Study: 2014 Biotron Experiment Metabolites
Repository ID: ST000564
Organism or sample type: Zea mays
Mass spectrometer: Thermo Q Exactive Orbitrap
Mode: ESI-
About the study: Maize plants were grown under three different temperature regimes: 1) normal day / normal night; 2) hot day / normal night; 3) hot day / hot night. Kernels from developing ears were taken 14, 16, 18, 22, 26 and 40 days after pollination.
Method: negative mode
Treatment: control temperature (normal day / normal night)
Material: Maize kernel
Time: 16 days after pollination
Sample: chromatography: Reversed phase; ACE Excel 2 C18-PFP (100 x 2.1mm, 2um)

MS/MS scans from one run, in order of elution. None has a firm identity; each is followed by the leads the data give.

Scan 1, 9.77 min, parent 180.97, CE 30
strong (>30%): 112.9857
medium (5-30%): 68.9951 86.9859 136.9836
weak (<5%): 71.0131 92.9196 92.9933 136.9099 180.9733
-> Reads as inorganic or metal-containing ion.

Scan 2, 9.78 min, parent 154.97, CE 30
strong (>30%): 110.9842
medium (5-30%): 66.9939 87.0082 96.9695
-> Reads as inorganic or metal-containing ion.

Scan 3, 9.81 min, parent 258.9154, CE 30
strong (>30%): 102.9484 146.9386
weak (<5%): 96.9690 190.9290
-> Reads as inorganic or metal-containing ion.

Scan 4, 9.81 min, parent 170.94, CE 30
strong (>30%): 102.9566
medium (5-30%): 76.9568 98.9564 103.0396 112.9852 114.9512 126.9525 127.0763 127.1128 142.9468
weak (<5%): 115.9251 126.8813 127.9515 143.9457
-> Reads as inorganic or metal-containing ion.

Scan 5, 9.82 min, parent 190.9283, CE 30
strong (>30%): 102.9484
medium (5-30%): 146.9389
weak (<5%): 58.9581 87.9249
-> Reads as inorganic or metal-containing ion.

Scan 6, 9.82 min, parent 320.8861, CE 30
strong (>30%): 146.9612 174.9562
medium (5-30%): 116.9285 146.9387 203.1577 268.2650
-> Reads as inorganic or metal-containing ion.

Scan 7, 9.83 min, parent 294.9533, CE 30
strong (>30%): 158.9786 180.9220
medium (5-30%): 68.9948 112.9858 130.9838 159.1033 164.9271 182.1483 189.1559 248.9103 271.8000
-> Reads as inorganic or metal-containing ion.

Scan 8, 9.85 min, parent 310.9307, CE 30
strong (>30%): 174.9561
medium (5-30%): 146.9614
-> Reads as inorganic or metal-containing ion.

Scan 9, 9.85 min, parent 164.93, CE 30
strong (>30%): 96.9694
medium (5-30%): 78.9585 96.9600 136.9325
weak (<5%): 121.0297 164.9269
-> Reads as inorganic or metal-containing ion.

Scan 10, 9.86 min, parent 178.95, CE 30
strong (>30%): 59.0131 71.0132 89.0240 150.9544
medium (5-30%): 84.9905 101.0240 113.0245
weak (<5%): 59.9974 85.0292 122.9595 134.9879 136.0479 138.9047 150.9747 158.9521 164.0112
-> No confident match or formula. The spectrum may be mixed.

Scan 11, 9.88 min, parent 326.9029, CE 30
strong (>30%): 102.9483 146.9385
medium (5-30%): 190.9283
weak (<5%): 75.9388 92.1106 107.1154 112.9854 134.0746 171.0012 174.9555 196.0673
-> Reads as inorganic or metal-containing ion.

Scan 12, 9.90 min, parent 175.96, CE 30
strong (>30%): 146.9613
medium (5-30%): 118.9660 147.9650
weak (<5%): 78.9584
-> Reads as inorganic or metal-containing ion.

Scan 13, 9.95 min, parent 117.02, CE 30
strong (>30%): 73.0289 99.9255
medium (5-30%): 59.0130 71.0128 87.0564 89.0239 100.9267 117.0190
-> Fragments with one fitting formula: 89.0239 C3H5O3-, 73.0289 C3H5O2-. The spectrum may be mixed.

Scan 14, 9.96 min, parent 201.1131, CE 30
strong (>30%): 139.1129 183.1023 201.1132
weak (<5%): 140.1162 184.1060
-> Fragments with one fitting formula: 139.1129 C9H15O-.

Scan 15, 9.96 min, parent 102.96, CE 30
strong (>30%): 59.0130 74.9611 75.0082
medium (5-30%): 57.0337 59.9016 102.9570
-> Reads as inorganic or metal-containing ion. A better scan would help confirm this.

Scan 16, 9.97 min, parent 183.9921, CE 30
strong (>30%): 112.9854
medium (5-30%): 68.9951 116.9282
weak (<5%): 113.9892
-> Likely formula C3H2F6O2 ([M-H]-, ion C3HF6O2-). The selected precursor is its M+1 isotope peak.

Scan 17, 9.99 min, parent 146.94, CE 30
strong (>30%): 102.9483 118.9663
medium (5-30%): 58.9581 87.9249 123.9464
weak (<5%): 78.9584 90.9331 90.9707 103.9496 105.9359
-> Reads as inorganic or metal-containing ion.

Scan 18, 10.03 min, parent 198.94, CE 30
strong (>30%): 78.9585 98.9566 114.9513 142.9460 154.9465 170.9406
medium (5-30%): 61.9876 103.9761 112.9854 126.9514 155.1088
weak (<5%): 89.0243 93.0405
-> Reads as inorganic or metal-containing ion.

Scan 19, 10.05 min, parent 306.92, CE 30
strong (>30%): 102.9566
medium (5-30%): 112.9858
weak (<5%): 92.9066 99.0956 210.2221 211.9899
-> Probably not a sample metabolite as such: salt cluster ion, C4O4ClF6Na2-.
